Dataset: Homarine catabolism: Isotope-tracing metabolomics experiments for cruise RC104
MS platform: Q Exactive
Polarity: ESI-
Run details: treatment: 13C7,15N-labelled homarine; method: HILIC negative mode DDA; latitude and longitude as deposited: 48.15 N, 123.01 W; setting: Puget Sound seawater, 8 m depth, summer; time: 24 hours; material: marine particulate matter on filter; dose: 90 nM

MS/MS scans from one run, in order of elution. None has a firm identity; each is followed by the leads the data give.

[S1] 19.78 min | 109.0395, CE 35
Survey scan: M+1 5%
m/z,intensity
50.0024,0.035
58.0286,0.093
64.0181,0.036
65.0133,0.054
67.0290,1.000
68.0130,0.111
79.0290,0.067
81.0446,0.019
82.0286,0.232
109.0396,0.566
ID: Losses from the precursor: HCN to 82.0286, C2H2O to 67.0290. Formula: undetermined. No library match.

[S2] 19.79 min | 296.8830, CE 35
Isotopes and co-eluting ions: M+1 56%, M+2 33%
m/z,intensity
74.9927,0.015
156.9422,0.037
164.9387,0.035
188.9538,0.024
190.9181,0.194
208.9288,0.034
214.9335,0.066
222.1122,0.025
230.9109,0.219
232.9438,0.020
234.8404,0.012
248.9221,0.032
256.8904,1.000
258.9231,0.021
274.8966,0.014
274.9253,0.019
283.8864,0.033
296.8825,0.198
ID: Likely inorganic or metal-containing ion. (p = 0.80)

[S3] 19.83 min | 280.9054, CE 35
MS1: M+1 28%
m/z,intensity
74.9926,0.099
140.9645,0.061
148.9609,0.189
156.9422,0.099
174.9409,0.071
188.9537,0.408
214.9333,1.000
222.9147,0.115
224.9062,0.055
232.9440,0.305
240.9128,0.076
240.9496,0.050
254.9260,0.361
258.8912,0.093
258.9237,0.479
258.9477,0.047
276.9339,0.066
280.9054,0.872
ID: Likely inorganic or metal-containing ion. (p = 0.80)

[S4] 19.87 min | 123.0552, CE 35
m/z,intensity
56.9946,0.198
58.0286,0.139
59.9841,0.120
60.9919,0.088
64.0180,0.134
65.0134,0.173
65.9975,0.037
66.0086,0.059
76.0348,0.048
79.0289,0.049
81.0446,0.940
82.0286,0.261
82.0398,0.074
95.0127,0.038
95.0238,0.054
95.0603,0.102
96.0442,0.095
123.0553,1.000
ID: Losses from the precursor: C2H2O to 81.0446. Formula: undetermined. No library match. The spectrum may be mixed.

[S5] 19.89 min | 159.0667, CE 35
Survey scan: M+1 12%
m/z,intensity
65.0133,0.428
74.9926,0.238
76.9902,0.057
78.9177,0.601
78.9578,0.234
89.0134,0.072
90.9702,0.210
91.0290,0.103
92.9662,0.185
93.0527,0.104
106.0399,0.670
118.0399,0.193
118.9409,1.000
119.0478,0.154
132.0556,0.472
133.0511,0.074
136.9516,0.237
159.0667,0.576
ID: Losses from the precursor: HCN to 132.0556. Low-mass fragments fit 133.0511 C5H9O4-. Formula: undetermined. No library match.

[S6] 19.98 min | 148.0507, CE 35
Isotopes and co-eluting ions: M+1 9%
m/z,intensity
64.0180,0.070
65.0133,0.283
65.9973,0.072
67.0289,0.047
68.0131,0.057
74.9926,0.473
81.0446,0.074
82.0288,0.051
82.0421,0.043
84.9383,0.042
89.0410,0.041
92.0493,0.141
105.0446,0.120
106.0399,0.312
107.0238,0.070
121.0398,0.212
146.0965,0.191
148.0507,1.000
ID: Losses from the precursor: HCN to 121.0398, C2H2O to 106.0399, HNCO to 105.0446. Formula: undetermined. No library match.

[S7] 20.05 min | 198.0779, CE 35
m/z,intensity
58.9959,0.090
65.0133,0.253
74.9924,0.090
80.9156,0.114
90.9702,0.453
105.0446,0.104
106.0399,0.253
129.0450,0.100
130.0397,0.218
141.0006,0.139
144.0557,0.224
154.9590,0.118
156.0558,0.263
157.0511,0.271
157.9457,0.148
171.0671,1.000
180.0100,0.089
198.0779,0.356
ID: Losses from the precursor: HCN to 171.0671. Low-mass fragments fit 157.0511 C7H9O4-. Formula: undetermined. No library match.

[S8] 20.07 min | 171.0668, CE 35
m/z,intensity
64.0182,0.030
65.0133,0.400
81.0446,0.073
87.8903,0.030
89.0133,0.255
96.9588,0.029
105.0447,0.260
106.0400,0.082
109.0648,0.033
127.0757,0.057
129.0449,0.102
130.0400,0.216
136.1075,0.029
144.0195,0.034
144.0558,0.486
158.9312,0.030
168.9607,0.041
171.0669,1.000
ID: Best ion formula, uncertain: C9H7N4-. This spectrum alone may not be enough to confirm it.

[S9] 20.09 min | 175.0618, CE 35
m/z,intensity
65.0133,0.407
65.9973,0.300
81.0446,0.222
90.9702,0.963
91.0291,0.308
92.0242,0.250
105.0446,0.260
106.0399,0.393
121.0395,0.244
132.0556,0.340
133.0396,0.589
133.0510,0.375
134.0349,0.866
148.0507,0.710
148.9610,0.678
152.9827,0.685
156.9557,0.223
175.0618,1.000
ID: Best ion formula, uncertain: C7H11O5-. This scan alone may not settle the call. Much of the strong signal is not assigned to this ion.

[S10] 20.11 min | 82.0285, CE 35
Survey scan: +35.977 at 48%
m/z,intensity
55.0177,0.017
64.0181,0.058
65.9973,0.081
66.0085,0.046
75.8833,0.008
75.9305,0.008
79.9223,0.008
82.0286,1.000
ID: Losses from the precursor: H2O to 64.0181, HCN to 55.0177. Formula: undetermined. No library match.

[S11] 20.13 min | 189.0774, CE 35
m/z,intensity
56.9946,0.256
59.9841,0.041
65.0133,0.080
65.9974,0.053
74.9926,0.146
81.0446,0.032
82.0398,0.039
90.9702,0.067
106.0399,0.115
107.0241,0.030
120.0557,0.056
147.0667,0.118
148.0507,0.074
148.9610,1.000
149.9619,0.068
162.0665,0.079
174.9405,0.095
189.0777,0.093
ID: Low-mass fragments fit 147.0667 C6H11O4-. Formula: undetermined. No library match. The spectrum may be mixed.

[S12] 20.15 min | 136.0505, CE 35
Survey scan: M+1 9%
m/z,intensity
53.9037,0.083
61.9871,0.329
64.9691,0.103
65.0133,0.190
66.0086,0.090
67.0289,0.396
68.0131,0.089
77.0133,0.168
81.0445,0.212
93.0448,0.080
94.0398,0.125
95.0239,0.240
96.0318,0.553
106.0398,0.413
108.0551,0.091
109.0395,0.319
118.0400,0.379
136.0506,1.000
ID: Losses from the precursor: H2O to 118.0400, HCN to 109.0395, CH2O to 106.0398, C2H2O to 94.0398. Formula: undetermined. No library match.

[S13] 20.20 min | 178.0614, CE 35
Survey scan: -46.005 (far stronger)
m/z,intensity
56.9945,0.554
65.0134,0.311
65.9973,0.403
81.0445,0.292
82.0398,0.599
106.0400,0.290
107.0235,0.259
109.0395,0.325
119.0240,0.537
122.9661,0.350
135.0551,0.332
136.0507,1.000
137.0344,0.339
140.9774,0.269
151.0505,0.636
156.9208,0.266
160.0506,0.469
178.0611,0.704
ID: Losses from the precursor: H2O to 160.0506, HCN to 151.0505, C2H2O to 136.0507, HNCO to 135.0551. Formula: undetermined. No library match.

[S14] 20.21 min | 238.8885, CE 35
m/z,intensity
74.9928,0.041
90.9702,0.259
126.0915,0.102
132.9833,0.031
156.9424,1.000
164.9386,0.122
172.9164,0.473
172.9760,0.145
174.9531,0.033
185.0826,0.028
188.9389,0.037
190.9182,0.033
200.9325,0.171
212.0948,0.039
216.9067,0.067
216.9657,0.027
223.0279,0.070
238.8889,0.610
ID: Likely inorganic or metal-containing ion. (p = 0.80)

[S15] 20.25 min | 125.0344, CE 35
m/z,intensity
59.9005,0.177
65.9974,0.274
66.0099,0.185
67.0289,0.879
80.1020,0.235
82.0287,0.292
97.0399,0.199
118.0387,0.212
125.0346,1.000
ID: Losses from the precursor: CO to 97.0399, HNCO to 82.0287. Formula: undetermined. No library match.

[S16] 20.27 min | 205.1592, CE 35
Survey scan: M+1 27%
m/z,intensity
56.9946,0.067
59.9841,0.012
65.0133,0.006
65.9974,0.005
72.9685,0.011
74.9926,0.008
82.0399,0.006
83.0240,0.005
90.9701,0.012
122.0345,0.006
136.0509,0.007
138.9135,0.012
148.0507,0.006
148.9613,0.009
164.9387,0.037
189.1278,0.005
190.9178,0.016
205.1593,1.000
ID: Best ion formula, uncertain: C14H21O-. This scan alone may not settle the call.

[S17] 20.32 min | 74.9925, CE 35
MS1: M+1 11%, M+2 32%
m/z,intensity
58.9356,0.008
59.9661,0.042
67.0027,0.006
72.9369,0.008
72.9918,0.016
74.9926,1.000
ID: Likely inorganic or metal-containing ion. (p = 0.65)

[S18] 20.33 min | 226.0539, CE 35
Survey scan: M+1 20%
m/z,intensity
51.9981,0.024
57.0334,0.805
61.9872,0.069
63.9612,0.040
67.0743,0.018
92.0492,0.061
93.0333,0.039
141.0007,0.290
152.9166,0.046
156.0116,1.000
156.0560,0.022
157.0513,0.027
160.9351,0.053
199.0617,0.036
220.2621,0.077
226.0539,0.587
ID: Best ion formula, uncertain: C10H12NO3S-. This spectrum alone may not be enough to confirm it.

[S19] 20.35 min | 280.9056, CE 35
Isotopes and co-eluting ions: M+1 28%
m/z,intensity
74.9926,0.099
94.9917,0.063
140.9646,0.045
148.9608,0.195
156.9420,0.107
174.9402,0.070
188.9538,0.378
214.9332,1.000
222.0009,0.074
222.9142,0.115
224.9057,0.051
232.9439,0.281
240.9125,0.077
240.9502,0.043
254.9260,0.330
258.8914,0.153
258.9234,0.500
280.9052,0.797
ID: Likely inorganic or metal-containing ion. (p = 0.80)

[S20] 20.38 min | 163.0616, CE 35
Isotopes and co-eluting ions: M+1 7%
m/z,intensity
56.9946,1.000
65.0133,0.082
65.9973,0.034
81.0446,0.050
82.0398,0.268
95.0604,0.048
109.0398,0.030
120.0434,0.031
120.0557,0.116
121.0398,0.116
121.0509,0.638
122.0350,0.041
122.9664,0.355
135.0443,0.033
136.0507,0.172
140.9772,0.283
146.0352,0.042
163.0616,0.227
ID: Losses from the precursor: HCN to 136.0507, C2H2O to 121.0509, HNCO to 120.0557. Formula: undetermined. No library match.

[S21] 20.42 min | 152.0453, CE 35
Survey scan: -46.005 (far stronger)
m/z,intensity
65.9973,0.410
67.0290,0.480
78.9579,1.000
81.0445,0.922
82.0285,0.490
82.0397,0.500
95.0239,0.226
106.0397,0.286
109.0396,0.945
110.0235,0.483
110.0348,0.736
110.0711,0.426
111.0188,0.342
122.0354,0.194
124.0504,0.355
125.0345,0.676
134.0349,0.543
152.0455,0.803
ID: Best ion formula, uncertain: C6H6N3O2-.

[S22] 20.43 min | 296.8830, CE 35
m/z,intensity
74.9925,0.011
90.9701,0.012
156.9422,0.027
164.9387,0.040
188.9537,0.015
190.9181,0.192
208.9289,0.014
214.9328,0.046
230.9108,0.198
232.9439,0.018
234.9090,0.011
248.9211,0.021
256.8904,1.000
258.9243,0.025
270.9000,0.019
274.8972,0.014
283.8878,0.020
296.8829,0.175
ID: Likely inorganic or metal-containing ion. (p = 0.80)

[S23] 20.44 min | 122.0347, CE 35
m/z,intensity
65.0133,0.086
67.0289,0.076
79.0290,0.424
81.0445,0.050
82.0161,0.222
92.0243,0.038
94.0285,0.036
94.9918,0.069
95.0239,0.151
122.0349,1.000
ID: Losses from the precursor: HCN to 95.0239, HNCO to 79.0290. Formula: undetermined. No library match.

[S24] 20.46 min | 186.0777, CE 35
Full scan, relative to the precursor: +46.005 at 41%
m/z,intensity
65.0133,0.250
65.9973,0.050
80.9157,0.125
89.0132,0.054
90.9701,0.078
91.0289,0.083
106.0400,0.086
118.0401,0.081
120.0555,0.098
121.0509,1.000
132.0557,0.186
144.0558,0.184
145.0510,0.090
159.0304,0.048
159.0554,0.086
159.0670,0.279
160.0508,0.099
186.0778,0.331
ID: Best ion formula, uncertain: C9H8N5-. This spectrum alone may not be enough to confirm it.

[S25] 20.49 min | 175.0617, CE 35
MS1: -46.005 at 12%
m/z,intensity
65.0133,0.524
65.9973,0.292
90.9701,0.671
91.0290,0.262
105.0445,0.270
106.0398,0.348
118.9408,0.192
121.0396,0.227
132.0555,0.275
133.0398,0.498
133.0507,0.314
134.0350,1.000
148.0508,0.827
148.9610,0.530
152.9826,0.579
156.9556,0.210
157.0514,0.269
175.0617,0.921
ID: Best ion formula, uncertain: C7H11O5-. This scan alone may not settle the call. Much of the strong signal is not assigned to this ion.
